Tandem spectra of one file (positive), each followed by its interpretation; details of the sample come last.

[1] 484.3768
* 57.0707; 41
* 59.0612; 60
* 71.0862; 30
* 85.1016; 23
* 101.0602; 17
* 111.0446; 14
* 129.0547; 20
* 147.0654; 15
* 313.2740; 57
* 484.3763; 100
Best ion formula, uncertain: C29H51NNaO3+. This ion alone may not settle the call. (p = 0.69). Eluted at 149 s.
Annotated peaks: 57.0707: C4H9+; 71.0862: C5H11+; 85.1016: C6H13+; 101.0602: C5H9O2+; 111.0446: C6H7O2+; 129.0547: C6H9O3+; 313.2740: C19H37O3+; 484.3763: precursor

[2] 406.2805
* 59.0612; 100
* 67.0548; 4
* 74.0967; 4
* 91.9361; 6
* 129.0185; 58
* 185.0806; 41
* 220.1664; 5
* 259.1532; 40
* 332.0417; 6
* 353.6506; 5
Best ion formula, uncertain: C20H40NO7+. (p = 0.72). Eluted at 149 s.
Possible structures for C20H36O7 [M+NH4]+ (probability): tributyl 2-ethoxypropane-1,2,3-tricarboxylate, CCCCOC(=O)CC(CC(=O)OCCCC)(OCC)C(=O)OCCCC (8%); CCCCCCOC(=O)CC(O)(CC(=O)OCCCC)C(=O)OCCCC (in silico) (6%); not listed (86%)
Annotated peaks: 67.0548: C5H7+; 129.0185: C5H5O4+; 185.0806: C9H13O4+; 259.1532: C13H23O5+

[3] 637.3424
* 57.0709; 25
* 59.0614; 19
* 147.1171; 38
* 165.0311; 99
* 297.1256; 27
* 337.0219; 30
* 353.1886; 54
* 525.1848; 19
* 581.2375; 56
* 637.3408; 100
Small ions: 147.1171 C11H15+, 59.0614 C2H7N2+, 57.0709 C4H9+. Eluted at 148 s.

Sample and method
Sample origin: Homo sapiens
Study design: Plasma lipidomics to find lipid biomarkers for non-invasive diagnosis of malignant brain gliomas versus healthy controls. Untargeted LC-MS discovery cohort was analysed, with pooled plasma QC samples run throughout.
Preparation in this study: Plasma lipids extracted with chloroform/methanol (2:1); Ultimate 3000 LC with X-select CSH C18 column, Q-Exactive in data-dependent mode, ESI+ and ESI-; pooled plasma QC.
Extract: chloroform/methanol (2:1)
Material: plasma
Title: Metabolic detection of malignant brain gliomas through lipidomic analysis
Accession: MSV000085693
